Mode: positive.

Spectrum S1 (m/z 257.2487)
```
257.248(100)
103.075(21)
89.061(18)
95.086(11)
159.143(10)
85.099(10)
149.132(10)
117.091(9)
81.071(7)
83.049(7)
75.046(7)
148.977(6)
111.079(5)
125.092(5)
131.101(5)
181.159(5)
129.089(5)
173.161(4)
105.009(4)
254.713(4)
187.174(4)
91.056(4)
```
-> Ion formula C16H33O2+; adduct and structure open. RT 7.4 min.

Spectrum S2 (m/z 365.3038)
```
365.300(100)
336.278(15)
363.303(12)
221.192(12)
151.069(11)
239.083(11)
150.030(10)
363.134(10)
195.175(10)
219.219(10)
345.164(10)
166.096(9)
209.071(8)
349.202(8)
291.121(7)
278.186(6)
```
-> Tentative composition C23H41O3+. This scan alone may not settle the call. RT 7.5 min.

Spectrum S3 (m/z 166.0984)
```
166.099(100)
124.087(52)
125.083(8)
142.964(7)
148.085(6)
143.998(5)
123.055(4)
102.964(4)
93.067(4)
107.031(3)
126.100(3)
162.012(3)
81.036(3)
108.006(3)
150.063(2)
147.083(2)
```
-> Mass differences fit C2H2O to 124.087. Ranked ion formulas (unconfirmed): C8H12N3O+ (score 0.39, explains 34%). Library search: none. RT 7.5 min.

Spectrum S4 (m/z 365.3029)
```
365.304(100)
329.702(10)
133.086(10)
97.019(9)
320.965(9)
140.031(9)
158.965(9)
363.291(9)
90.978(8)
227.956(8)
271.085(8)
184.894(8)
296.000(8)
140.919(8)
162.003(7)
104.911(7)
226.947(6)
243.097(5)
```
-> Tentative composition C23H41O3+. This scan alone may not settle the call. RT 7.5 min.

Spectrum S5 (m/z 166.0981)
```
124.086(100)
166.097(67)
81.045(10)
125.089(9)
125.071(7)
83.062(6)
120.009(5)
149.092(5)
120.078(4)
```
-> Tentative composition C8H12N3O+. This scan alone may not settle the call. RT 7.5 min.
Assigned peaks: m/z 166.097 precursor; m/z 125.071 C6H9N2O+ loss of C2H3N; m/z 124.086 C6H10N3+ loss of C2H2O; m/z 81.045 C4H5N2+ loss of C4H7NO

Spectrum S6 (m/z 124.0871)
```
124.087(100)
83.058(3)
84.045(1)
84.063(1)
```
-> Tentative composition C6H10N3+. This scan alone may not settle the call. RT 7.5 min.

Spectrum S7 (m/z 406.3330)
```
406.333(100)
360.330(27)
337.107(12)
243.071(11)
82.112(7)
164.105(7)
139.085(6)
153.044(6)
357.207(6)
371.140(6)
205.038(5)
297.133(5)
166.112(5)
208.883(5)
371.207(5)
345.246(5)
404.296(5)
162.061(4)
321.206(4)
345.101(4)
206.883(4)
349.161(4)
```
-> Tentative composition C25H44NO3+. This scan alone may not settle the call. RT 7.6 min.

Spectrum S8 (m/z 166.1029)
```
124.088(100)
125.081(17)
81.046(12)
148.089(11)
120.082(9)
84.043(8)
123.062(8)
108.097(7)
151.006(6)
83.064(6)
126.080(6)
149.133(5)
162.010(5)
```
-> No formula scored well. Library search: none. RT 7.6 min.

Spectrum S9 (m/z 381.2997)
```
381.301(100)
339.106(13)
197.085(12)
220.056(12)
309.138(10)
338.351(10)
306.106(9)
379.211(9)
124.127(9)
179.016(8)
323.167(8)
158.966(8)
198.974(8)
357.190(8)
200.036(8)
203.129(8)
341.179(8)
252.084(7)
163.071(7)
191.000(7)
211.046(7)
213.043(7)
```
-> Tentative composition C23H41O4+. This scan alone may not settle the call. RT 7.6 min.

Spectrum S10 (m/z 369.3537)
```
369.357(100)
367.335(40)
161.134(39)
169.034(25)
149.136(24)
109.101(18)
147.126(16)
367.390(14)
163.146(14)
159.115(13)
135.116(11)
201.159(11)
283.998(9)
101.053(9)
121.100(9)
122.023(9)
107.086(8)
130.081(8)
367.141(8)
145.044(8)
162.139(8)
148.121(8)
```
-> Small ions: 161.134 C12H17+, 109.101 C8H13+, 107.086 C8H11+. No formula scored well. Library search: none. RT 7.8 min.

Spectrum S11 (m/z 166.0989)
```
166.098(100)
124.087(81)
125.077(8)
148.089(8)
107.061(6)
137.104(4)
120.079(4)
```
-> Tentative composition C8H12N3O+. This scan alone may not settle the call. RT 7.8 min.
Assigned peaks: m/z 166.098 precursor; m/z 124.087 C6H10N3+ loss of C2H2O; m/z 107.061 C6H7N2+ loss of C2H5NO
Ranked candidates for C8H11N3O [M+H]+: N-(2,5-dimethylpyrimidin-4-yl)acetamide, CC(=O)Nc1nc(C)ncc1C (in silico): 4%; N-(2,6-dimethylpyrimidin-4-yl)acetamide, CC(=O)Nc1cc(C)nc(C)n1 (in silico): 3%; N-(4,6-dimethylpyrimidin-2-yl)acetamide, CC(=O)Nc1nc(C)cc(C)n1: 3%; other: 90%

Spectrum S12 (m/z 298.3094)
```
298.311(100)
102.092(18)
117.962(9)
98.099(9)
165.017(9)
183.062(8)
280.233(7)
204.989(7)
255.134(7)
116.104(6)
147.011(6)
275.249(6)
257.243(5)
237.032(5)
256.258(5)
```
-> Tentative composition C19H40NO+. RT 7.8 min.

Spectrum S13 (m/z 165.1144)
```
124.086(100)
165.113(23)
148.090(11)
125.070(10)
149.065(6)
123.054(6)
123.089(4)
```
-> Tentative composition C8H13N4+. This scan alone may not settle the call. RT 7.8 min.
Assigned peaks: m/z 165.113 precursor; m/z 124.086 C6H10N3+ loss of C2H3N

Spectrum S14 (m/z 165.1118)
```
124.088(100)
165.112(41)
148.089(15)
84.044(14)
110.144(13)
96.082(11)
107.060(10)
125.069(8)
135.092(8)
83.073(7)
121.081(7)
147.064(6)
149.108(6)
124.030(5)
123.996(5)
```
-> Small ions: 96.082 C6H10N+. No formula scored well. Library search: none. RT 7.8 min.

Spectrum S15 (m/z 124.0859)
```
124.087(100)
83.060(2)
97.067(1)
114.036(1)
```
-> Tentative composition C6H10N3+. This scan alone may not settle the call. RT 7.8 min.

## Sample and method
Source: Homo sapiens
Instrument: impact
Extract: ethanol-water (9:1)
Time: day 0
Material: feces
Clinical group: healthy
Method: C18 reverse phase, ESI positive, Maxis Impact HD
Data set: Malawi Legume Study
Tags: Stool, metabolomics
